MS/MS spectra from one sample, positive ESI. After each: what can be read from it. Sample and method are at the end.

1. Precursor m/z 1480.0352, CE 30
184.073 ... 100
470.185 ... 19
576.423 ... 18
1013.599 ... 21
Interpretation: Tentative composition C82H149N2O16P2+. tR 8.8 min.
Fragment ions: 1013.599 C52H91N2O13P2+ | 184.073 C5H15NO4P+

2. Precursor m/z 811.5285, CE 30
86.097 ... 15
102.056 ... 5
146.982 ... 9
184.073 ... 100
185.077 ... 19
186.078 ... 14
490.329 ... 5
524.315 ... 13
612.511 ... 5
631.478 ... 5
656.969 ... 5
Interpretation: Tentative composition C44H77NO10P+. What was isolated is the M+1 isotope of that ion. The spectrum may be mixed. tR 8.8 min.

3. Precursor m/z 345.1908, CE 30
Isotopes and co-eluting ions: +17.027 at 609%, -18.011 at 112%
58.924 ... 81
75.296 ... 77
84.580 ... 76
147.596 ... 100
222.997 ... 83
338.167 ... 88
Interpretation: Tentative composition C17H29O7+. Another ion of the same compound would help confirm this. Much of the strong signal is not assigned to this ion. tR 8.8 min.

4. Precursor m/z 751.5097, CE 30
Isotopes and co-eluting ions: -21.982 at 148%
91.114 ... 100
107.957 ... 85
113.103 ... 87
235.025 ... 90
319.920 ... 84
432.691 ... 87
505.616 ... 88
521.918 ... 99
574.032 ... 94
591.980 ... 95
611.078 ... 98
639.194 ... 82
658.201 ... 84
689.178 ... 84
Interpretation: Tentative composition C42H73NO8P+. What was isolated is the M+1 isotope of that ion. tR 8.8 min.

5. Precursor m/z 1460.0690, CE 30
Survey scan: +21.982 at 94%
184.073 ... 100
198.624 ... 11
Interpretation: Probably PC 32:2, C40H76NO8P, as [2M+H]+. Another ion of the same compound would help confirm this. tR 8.8 min.
Fragment ions: 184.073 C5H15NO4P+

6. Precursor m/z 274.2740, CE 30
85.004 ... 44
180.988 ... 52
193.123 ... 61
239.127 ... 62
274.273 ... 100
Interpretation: Tentative composition C16H36NO2+. Much of the strong signal is not assigned to this ion. tR 8.8 min.

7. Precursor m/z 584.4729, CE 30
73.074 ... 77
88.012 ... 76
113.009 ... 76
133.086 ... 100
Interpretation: [M+NH4]+ of C30H62O9; a weak lead is CCCCCCCCCCCCCCOCCOCCOCCOCCOCCOCCOCCOCCO or something close to it. tR 8.8 min.

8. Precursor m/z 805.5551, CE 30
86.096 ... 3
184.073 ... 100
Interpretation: Probably PC 38:7, C46H78NO8P, as [M+H]+. What was isolated is the M+1 isotope of that ion. tR 8.8 min.

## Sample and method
Organism: Caenorhabditis elegans
Instrument: Thermo Orbitrap ID-X Tribrid
This injection: genotype: wild type; time: day 1 adult; medium: NGM plates with OP50, 51 mM NaCl; material: whole worms (day 1 adults); method: positive mode lipidomics, C18; sample source: C.Elegans tissue
Dataset: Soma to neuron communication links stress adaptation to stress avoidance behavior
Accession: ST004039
